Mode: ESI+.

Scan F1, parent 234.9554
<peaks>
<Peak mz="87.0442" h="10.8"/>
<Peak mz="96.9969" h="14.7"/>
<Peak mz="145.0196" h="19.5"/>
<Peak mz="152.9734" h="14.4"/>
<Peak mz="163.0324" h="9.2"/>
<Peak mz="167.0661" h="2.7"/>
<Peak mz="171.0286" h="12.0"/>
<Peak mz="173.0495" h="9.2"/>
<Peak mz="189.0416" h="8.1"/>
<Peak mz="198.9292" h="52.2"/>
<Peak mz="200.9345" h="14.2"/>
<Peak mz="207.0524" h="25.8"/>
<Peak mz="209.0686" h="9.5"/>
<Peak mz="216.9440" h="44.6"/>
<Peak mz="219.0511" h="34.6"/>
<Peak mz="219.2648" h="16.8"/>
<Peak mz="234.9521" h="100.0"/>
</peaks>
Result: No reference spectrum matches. No formula scored well. Mass differences fit H2O to 216.9440. It comes off at 77 s.

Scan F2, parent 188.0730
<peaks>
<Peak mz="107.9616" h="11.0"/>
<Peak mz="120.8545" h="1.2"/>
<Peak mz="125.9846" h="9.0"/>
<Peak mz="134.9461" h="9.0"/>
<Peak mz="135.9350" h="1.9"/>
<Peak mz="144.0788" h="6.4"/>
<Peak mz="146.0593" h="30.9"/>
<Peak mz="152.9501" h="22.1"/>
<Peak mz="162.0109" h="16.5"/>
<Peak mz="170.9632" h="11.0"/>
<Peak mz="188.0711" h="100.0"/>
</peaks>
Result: Best ion formula, uncertain: C11H10NO2+. A better scan would help confirm this. It comes off at 78 s.

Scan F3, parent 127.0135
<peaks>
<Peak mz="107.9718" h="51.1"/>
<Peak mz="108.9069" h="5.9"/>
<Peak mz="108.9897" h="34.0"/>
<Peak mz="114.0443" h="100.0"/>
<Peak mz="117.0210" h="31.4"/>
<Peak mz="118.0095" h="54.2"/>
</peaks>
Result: Likely inorganic or metal-containing ion. A better scan would help confirm this. Confidence 0.60. It comes off at 80 s.

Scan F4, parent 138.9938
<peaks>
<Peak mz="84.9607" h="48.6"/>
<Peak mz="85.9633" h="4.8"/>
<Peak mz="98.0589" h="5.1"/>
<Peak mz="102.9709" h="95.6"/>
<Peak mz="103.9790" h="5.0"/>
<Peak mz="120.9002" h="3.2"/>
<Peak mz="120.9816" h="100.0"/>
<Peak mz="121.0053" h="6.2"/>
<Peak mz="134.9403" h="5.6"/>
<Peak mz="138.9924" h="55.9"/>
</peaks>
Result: Likely calcium adduct ion: CaCH7O5+. Confidence 0.79. It comes off at 81 s.

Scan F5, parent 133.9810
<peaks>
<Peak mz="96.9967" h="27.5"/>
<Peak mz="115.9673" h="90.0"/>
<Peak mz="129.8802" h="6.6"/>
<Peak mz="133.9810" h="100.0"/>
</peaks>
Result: Likely inorganic or metal-containing ion. A better scan would help confirm this. Confidence 0.76. It comes off at 84 s.

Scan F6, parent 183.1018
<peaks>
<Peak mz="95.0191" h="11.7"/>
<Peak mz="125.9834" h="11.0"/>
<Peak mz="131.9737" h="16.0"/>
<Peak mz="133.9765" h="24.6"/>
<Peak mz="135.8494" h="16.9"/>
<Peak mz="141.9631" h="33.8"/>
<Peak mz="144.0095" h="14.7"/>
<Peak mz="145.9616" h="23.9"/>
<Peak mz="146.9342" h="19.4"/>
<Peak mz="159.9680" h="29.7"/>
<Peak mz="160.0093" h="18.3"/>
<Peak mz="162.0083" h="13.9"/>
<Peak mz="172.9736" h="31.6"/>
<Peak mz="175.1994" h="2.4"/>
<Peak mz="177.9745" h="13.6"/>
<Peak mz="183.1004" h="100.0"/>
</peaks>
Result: Likely inorganic or metal-containing ion. A better scan would help confirm this. Confidence 0.77. It comes off at 86 s.

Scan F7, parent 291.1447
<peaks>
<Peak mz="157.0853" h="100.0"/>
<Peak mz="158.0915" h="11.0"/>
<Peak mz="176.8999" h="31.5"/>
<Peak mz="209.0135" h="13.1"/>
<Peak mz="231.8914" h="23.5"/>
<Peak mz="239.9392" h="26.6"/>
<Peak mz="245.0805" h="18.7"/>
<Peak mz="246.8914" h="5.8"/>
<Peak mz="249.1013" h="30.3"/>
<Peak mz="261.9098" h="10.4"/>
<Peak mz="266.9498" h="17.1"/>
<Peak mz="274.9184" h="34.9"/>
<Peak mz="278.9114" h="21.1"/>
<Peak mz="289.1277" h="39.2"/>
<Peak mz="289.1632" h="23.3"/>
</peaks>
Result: Best ion formula, uncertain: C11H24NaO7+. Another ion of the same compound would help confirm this. It comes off at 86 s.

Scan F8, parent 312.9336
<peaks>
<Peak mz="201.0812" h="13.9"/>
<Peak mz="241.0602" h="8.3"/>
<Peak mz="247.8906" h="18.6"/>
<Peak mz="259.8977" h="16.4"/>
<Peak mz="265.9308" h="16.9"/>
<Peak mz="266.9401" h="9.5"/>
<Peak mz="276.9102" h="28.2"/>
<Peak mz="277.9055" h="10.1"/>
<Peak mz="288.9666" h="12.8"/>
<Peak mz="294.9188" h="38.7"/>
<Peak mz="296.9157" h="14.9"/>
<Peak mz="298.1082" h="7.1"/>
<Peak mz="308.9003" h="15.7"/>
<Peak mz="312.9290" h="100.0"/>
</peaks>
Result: Likely inorganic or metal-containing ion. A better scan would help confirm this. Confidence 0.57. It comes off at 86 s.

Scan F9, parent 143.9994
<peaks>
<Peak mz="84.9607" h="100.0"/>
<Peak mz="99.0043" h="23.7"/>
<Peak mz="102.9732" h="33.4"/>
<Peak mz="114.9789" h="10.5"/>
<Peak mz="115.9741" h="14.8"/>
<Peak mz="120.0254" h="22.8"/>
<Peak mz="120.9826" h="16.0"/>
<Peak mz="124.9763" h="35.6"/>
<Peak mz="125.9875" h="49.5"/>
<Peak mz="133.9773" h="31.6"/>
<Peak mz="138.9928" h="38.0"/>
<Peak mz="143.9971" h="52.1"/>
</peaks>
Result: Likely inorganic or metal-containing ion. Confidence 0.80. It comes off at 88 s.

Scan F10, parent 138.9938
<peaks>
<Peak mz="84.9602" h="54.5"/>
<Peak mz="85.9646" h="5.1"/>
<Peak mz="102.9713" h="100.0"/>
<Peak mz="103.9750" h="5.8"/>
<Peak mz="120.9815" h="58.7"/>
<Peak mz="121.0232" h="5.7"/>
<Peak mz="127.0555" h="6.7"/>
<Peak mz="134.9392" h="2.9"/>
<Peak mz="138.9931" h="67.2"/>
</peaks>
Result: Likely calcium adduct ion: CaCH7O5+. Confidence 0.79. It comes off at 88 s.

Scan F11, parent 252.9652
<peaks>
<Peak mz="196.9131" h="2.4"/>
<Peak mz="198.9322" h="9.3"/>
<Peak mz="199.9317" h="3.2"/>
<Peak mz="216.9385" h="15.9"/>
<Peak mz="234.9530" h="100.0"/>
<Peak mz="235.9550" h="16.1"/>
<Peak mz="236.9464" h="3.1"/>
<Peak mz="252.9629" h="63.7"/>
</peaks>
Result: Likely inorganic or metal-containing ion. Confidence 0.80. It comes off at 89 s.

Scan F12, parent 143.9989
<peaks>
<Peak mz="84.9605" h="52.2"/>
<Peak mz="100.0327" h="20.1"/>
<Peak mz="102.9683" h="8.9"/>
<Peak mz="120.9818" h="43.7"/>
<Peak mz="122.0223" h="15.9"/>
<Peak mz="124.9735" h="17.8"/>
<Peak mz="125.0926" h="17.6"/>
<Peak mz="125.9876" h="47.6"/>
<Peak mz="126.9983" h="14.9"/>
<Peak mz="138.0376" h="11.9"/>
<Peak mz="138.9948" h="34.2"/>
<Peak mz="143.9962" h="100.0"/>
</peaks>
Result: Likely inorganic or metal-containing ion. A better scan would help confirm this. Confidence 0.76. It comes off at 89 s.

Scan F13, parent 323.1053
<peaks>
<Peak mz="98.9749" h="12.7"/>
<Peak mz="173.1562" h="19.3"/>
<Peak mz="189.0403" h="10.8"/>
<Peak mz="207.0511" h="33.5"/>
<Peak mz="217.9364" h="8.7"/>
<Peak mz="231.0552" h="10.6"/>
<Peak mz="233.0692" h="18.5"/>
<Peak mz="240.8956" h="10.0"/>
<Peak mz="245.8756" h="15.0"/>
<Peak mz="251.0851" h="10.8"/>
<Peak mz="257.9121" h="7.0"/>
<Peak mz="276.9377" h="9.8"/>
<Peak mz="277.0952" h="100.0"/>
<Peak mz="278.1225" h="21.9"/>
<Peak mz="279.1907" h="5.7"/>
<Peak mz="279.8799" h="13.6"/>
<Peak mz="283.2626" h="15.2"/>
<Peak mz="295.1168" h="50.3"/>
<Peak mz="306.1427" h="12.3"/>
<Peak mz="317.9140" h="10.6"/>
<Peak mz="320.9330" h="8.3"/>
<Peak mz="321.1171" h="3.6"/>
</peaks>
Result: Best ion formula, uncertain: C18H15N2O4+. A better scan would help confirm this. It comes off at 91 s.

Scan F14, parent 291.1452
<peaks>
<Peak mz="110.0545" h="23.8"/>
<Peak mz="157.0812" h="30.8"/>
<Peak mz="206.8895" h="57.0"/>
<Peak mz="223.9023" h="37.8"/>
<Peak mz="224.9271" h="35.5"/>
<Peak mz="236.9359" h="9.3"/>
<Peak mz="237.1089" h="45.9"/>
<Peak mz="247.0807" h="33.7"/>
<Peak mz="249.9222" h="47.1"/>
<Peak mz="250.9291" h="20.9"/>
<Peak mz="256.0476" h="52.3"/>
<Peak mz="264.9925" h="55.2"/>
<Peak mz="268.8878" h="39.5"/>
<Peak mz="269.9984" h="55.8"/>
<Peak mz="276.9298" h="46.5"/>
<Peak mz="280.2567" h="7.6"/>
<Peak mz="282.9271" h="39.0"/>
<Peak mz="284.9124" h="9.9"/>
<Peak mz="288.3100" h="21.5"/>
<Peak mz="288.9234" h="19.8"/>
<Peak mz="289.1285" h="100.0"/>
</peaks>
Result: Best ion formula, uncertain: C11H24NaO7+. Another ion of the same compound would help confirm this. It comes off at 92 s.

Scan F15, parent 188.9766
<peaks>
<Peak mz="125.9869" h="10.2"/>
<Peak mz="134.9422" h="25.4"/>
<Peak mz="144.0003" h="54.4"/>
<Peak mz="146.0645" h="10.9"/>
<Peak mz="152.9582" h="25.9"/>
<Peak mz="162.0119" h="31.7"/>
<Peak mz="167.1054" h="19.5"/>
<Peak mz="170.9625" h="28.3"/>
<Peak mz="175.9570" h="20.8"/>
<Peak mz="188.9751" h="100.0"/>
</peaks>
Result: Likely inorganic or metal-containing ion. A better scan would help confirm this. Confidence 0.52. It comes off at 92 s.

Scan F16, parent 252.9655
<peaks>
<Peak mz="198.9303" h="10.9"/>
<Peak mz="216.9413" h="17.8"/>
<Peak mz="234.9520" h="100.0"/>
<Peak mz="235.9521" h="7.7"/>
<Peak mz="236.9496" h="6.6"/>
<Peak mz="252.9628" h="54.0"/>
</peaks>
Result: Likely inorganic or metal-containing ion. Confidence 0.80. It comes off at 93 s.

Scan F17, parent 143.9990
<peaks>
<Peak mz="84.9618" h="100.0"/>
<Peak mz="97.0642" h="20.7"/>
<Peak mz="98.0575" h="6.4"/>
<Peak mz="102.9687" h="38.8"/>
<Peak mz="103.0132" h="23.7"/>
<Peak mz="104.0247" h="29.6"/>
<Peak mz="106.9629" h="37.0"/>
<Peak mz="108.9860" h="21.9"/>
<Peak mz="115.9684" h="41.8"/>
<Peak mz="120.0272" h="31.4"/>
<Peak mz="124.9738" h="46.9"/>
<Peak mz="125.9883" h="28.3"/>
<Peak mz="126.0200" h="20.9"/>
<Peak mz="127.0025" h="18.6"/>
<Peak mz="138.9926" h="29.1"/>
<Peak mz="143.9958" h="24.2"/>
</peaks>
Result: Likely inorganic or metal-containing ion. A better scan would help confirm this. Confidence 0.78. It comes off at 93 s.

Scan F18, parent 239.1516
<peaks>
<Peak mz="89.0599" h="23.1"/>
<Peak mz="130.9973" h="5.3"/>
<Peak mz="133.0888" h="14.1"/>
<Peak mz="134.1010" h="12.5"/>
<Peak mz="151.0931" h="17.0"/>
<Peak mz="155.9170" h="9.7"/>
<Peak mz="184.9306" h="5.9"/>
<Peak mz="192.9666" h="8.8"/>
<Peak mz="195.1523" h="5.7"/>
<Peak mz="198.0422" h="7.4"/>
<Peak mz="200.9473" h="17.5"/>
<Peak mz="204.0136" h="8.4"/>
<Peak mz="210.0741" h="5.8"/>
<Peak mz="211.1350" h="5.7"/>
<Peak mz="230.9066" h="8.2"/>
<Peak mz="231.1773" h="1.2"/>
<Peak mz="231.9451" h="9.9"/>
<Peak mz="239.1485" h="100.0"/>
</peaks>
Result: Ion formula C10H23O6+; adduct and structure open. A better scan would help confirm this. It comes off at 93 s.

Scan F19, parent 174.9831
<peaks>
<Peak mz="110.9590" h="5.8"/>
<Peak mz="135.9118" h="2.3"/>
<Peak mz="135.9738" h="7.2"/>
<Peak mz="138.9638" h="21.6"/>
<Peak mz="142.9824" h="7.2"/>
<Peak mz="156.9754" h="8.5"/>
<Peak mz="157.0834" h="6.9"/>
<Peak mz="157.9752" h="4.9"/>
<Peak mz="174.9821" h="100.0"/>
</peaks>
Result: Likely inorganic or metal-containing ion. A better scan would help confirm this. Confidence 0.78. It comes off at 93 s.

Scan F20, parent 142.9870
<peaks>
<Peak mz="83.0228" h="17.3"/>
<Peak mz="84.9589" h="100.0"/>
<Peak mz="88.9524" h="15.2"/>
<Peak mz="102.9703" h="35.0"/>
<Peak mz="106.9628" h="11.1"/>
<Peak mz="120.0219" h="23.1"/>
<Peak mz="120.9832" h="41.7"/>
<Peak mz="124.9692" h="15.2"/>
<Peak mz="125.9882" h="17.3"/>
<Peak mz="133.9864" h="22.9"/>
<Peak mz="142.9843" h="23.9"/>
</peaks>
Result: Likely inorganic or metal-containing ion. Confidence 0.80. It comes off at 94 s.

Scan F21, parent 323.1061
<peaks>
<Peak mz="172.0358" h="5.2"/>
<Peak mz="187.0296" h="5.2"/>
<Peak mz="203.0536" h="7.9"/>
<Peak mz="207.0533" h="14.5"/>
<Peak mz="208.0544" h="4.9"/>
<Peak mz="209.0312" h="6.7"/>
<Peak mz="209.0629" h="5.2"/>
<Peak mz="233.0676" h="12.6"/>
<Peak mz="241.9411" h="7.9"/>
<Peak mz="251.0779" h="19.2"/>
<Peak mz="253.8793" h="5.8"/>
<Peak mz="254.8791" h="7.0"/>
<Peak mz="258.9118" h="4.5"/>
<Peak mz="270.9245" h="9.1"/>
<Peak mz="277.0972" h="100.0" ion="C17H13N2O2+ (CH2O2 lost)"/>
<Peak mz="278.0985" h="15.3"/>
<Peak mz="278.9237" h="4.6"/>
<Peak mz="279.0938" h="5.8"/>
<Peak mz="295.1107" h="14.3" ion="C17H15N2O3+ (CO lost)"/>
<Peak mz="310.9084" h="11.9"/>
<Peak mz="313.9196" h="7.5"/>
<Peak mz="323.1031" h="13.8" ion="precursor"/>
</peaks>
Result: Best ion formula, uncertain: C18H15N2O4+. A better scan would help confirm this. Confidence 0.71. It comes off at 96 s.
Candidates for C18H14N2O4 [M+H]+, with the chance of each: CC(C(=O)O)N1C(=O)c2ccccc2N2C(=O)c3ccccc3C21 (in silico), p=0.12; something else, p=0.88

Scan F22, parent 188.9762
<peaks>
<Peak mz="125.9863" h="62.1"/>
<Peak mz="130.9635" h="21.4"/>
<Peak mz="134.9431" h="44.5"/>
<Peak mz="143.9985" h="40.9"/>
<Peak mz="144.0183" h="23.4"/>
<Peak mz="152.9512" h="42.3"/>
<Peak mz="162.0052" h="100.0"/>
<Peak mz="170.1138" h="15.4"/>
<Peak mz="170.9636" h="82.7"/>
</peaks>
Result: Likely inorganic or metal-containing ion. Confidence 0.80. It comes off at 96 s.

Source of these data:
Source: Homo sapiens
MS platform: maXis
Preparation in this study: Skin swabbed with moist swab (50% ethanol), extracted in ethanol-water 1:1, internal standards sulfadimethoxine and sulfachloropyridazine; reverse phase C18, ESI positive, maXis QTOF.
Clinical group: healthy
Material: facial skin swab
Extract: ethanol-water 1:1
Method: C18 reverse phase, ESI positive, maXis
Title: Shiseido skin samples
